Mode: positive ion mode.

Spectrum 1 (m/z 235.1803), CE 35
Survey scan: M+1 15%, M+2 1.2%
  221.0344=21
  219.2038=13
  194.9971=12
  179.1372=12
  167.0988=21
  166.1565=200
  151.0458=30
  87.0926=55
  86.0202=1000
Ion formula probably C14H23N2O+. This scan alone may not settle the call. Much of the strong signal is not assigned to this ion. Observed at 176 s.

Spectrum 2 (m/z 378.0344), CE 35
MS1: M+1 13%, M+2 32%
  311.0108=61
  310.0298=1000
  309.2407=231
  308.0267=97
Reads as inorganic or metal-containing ion. This scan alone may not settle the call. (p = 0.78). Observed at 177 s.

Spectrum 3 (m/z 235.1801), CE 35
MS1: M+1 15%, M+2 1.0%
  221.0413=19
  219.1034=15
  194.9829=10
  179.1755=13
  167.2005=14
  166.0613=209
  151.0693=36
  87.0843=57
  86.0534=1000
Ion formula probably C14H23N2O+. Much of the strong signal is not assigned to this ion. Observed at 178 s.

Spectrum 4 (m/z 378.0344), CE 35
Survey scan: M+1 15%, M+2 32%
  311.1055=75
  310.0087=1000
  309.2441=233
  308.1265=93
Reads as inorganic or metal-containing ion. This scan alone may not settle the call. (p = 0.78). Observed at 179 s.

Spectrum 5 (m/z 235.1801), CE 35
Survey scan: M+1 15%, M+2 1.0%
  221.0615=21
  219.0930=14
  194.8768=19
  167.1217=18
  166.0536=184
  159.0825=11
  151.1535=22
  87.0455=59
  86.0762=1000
Ion formula probably C14H23N2O+. This scan alone may not settle the call. Much of the strong signal is not assigned to this ion. Observed at 180 s.

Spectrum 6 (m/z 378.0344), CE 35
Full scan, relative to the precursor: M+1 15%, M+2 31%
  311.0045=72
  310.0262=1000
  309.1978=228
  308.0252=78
Reads as inorganic or metal-containing ion. This scan alone may not settle the call. (p = 0.78). Observed at 181 s.

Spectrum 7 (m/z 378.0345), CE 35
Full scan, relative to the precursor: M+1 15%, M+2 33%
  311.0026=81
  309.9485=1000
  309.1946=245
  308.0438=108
Reads as inorganic or metal-containing ion. This scan alone may not settle the call. (p = 0.78). Observed at 183 s.

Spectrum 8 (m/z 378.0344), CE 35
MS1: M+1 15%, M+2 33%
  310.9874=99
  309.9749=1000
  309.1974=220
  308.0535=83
Reads as inorganic or metal-containing ion. (p = 0.80). Observed at 185 s.

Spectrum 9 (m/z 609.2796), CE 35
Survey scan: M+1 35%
  593.3073=41
  592.1813=54
  578.2542=347
  577.2658=86
  449.2146=1000
  448.2543=792
  437.1469=128
  436.1906=133
  435.4622=26
  414.2415=25
  398.2671=983 = C25H36NO3+
  397.2111=776 = C23H29N2O4+
  380.3139=24
  369.2582=92
  368.2319=115
  366.1967=118
  365.2055=104 = C19H29N2O5+
  355.1943=22
  349.2421=28
  348.3564=20
  337.3019=25
  237.2043=36
  236.1455=81 = C17H18N+
  224.2352=36
  196.1160=61
  195.0333=193
  192.1748=22
  174.1353=39
[M+H]+ of C33H40N2O9; best candidate, uncertain: Reserpine, COC(=O)C1C2CC3c4[nH]c5cc(OC)ccc5c4CCN3CC2CC(OC(=O)c2cc(OC)c(OC)c(OC)c2)C1OC. (p = 0.62). Observed at 185 s.

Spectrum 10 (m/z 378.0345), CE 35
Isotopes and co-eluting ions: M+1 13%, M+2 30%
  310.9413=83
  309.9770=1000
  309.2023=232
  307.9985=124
Reads as inorganic or metal-containing ion. This scan alone may not settle the call. (p = 0.78). Observed at 186 s.

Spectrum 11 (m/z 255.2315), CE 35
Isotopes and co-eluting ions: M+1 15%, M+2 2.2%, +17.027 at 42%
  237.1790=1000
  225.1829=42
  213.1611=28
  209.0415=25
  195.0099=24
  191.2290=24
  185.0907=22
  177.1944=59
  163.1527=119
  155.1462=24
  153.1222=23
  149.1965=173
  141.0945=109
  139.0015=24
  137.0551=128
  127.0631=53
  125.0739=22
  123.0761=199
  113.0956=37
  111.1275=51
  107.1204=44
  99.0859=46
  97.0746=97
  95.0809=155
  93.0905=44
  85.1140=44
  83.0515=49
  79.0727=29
Ion formula probably C16H31O2+. The call may need more than this one scan. Much of the strong signal is not assigned to this ion. Observed at 187 s.

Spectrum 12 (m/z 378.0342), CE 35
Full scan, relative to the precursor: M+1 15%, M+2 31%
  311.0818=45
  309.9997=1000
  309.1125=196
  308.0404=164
Reads as inorganic or metal-containing ion. This scan alone may not settle the call. (p = 0.78). Observed at 190 s.

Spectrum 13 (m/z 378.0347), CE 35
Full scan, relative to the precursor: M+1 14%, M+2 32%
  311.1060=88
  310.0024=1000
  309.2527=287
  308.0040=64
Reads as inorganic or metal-containing ion. This scan alone may not settle the call. (p = 0.78). Observed at 192 s.

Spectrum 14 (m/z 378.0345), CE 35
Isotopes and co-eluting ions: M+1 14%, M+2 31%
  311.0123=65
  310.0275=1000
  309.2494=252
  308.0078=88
Reads as inorganic or metal-containing ion. This scan alone may not settle the call. (p = 0.78). Observed at 194 s.

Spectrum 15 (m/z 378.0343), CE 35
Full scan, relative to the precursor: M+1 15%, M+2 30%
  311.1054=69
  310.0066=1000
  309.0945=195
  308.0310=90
Reads as inorganic or metal-containing ion. This scan alone may not settle the call. (p = 0.78). Observed at 196 s.

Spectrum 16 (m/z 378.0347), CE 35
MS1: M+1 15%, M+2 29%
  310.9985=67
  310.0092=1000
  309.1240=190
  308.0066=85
Reads as inorganic or metal-containing ion. This scan alone may not settle the call. (p = 0.78). Observed at 198 s.

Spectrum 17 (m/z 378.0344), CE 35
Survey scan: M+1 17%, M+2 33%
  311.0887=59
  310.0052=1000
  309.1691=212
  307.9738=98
Reads as inorganic or metal-containing ion. This scan alone may not settle the call. (p = 0.78). Observed at 199 s.

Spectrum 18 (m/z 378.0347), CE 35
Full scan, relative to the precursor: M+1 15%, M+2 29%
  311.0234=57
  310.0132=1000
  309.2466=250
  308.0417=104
Reads as inorganic or metal-containing ion. This scan alone may not settle the call. (p = 0.78). Observed at 201 s.

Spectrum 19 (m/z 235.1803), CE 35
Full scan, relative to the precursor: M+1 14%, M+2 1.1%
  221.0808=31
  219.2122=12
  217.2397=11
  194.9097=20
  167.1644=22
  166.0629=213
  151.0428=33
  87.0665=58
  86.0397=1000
Ion formula probably C14H23N2O+. Much of the strong signal is not assigned to this ion. Observed at 202 s.

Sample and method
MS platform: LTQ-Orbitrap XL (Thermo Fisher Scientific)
Sample metadata: a blank or control run
Study: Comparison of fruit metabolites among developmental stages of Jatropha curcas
